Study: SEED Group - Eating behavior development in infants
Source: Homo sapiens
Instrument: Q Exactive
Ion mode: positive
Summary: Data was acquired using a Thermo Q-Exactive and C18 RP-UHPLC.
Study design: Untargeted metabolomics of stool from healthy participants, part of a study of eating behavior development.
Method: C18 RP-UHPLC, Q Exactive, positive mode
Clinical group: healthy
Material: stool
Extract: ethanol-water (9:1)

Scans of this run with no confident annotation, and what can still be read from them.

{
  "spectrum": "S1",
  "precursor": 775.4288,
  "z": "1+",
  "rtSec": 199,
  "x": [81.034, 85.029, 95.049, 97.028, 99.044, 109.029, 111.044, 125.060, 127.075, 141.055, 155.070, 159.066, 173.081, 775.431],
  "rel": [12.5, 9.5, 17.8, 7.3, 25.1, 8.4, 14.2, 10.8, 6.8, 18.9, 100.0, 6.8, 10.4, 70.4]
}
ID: Fragments with one fitting formula: 155.070 C8H11O3+, 141.055 C7H9O3+, 109.029 C6H5O2+, 99.044 C5H7O2+, 95.049 C6H7O+, 85.029 C4H5O2+, 81.034 C5H5O+. Formula: undetermined. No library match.

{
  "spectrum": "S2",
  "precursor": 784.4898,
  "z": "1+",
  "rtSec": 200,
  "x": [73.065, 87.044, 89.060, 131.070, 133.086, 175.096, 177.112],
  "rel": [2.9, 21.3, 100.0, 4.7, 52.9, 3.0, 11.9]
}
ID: Likely HO-PEG17-OH, OCCOCCOCCOCCOCCOCCOCCOCCOCCOCCOCCOCCOCCOCCOCCOCCOCCO (C34H70O18, [M+NH4]+). Likely class: Organooxygen compounds. Estimated probability 0.87.
Candidates for C34H70O18 [M+NH4]+, with the chance of each: HO-PEG17-OH, OCCOCCOCCOCCOCCOCCOCCOCCOCCOCCOCCOCCOCCOCCOCCOCCOCCO, p=87% | none of these, p=13%
Peak formulas, by exact mass: m/z 177.112 C8H17O4+ (*CCOCCOCCOCCO) | m/z 133.086 C6H13O3+ (*CCOCCOCCO) | m/z 131.070 C6H11O3+ | m/z 89.060 C4H9O2+ (*CCOCCO) | m/z 87.044 C4H7O2+

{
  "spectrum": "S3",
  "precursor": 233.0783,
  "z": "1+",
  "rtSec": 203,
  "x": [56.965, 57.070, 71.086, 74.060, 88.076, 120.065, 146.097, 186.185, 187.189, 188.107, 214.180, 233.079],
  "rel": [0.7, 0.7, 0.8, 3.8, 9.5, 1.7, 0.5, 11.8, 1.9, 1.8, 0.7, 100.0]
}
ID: Tentative composition C11H14NaO4+. A better scan would help confirm this.
